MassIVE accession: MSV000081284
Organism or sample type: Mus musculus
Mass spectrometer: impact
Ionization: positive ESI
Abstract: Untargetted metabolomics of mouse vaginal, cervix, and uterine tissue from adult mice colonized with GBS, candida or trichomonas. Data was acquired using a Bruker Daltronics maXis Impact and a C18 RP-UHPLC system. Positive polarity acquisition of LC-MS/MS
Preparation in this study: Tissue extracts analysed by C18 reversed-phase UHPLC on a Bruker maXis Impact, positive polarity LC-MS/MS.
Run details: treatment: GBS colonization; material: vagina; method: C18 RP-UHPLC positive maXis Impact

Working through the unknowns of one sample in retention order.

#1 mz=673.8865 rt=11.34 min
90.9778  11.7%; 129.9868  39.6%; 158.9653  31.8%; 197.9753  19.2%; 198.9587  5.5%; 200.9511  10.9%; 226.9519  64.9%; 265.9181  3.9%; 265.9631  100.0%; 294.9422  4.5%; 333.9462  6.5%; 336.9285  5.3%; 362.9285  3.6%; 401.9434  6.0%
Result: Reads as inorganic or metal-containing ion. (p = 0.80)

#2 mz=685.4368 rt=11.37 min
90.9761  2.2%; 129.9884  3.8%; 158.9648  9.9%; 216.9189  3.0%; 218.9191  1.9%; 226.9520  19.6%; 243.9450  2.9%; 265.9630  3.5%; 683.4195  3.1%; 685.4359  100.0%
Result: Composition C42H63NaO4P+; not identified further. This ion alone may not settle the call.

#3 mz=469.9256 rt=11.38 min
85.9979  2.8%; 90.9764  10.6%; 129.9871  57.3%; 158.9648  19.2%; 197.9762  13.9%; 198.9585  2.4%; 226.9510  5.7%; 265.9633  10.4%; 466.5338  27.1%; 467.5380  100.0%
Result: Reads as inorganic or metal-containing ion. (p = 0.80)

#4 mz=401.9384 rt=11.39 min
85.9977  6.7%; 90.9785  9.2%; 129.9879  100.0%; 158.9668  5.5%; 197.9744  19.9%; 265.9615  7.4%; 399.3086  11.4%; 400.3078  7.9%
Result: Reads as inorganic or metal-containing ion. (p = 0.80)

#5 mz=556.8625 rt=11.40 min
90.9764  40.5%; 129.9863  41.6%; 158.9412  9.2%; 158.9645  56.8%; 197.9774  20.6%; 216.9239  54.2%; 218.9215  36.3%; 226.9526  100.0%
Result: Reads as inorganic or metal-containing ion. (p = 0.80)

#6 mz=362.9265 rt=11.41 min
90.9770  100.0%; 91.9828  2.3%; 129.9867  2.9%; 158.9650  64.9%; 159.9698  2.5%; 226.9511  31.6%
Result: Likely salt cluster ion: C5H5O10Na6+. (p = 0.94)

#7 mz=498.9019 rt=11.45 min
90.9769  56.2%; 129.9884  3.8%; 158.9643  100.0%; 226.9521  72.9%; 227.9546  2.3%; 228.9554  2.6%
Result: Likely salt cluster ion: C7H3O10F6Na6+. (p = 0.96)

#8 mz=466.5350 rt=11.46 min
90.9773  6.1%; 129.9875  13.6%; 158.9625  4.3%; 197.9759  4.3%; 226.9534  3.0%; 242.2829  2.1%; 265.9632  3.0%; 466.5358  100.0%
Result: Reads as inorganic or metal-containing ion. (p = 0.80)

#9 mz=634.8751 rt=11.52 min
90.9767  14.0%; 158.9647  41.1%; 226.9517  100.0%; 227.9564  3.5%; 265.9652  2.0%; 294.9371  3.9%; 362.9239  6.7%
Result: Reads as inorganic or metal-containing ion. (p = 0.80)

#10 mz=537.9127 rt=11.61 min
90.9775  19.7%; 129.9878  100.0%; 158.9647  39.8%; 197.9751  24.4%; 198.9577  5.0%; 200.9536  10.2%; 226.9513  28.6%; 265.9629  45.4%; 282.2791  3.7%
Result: Reads as inorganic or metal-containing ion. (p = 0.80)

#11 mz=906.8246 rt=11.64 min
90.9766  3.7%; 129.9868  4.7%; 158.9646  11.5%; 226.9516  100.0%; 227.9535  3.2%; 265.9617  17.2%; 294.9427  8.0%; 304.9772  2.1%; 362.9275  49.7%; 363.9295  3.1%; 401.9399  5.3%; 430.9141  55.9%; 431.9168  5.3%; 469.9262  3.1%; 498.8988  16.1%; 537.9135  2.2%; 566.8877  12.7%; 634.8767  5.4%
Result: Likely salt cluster ion: C13H13O26Na14+. (p = 0.90)

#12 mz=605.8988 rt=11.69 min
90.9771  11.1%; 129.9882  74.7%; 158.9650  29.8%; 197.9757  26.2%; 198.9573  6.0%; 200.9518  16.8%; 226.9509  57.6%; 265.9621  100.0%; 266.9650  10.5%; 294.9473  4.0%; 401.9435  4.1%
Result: Reads as inorganic or metal-containing ion. (p = 0.80)

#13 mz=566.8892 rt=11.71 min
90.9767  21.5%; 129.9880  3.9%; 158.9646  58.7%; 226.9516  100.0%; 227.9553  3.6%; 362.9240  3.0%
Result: Reads as inorganic or metal-containing ion. (p = 0.80)

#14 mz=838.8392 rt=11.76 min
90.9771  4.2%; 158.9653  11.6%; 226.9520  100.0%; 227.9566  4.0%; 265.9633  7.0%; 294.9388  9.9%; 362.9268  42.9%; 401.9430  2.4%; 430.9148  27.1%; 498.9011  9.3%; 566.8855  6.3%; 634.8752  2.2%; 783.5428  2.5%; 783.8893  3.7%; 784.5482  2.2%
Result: Likely salt cluster ion: C12H8O20F6Na11+. (p = 0.89)

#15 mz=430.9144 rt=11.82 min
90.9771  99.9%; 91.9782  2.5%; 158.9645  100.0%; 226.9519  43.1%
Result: Likely salt cluster ion: C6H6O12Na7+. (p = 0.84)

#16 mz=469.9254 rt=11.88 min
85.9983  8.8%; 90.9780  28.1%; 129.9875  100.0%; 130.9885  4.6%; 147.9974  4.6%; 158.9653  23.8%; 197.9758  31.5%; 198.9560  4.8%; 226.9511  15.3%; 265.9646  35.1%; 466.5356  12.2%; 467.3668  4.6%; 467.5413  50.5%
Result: Reads as inorganic or metal-containing ion. (p = 0.80)

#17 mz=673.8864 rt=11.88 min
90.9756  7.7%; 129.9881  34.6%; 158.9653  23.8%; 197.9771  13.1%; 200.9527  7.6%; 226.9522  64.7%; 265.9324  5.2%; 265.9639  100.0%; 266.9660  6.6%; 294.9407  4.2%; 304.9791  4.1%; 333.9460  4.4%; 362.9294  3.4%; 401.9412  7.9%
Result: Reads as inorganic or metal-containing ion. (p = 0.80)

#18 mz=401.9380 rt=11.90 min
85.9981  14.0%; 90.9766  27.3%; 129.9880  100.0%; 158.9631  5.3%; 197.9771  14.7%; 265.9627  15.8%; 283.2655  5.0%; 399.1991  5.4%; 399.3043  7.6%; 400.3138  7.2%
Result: Reads as inorganic or metal-containing ion. (p = 0.80)

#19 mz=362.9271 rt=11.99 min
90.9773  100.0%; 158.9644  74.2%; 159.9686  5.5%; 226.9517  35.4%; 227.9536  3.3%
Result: Likely salt cluster ion: C5H5O10Na6+. (p = 0.94)

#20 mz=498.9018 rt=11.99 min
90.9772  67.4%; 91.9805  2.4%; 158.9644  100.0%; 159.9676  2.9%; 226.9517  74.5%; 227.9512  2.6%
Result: Likely salt cluster ion: C7H3O10F6Na6+. (p = 0.96)

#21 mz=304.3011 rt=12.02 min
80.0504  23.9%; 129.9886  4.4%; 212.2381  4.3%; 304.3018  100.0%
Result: Ion formula probably C21H38N+. (p = 0.79).
Peaks: 80.0504 C5H6N+; 212.2381 C14H30N+ (C7H8 lost); 304.3018 precursor

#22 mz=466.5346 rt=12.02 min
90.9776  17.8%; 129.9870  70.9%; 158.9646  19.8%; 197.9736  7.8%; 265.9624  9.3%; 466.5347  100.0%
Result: Reads as inorganic or metal-containing ion. (p = 0.80)

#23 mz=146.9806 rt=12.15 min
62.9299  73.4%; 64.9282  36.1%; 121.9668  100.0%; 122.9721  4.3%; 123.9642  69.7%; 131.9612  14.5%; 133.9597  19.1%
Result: Reads as inorganic or metal-containing ion. (p = 0.80)

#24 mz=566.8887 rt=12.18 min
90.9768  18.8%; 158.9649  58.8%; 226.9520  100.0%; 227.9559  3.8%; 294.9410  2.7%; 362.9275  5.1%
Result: Reads as inorganic or metal-containing ion. (p = 0.80)

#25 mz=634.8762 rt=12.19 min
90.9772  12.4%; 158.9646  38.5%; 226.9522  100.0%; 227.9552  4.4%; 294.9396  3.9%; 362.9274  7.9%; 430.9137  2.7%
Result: Reads as inorganic or metal-containing ion. (p = 0.80)
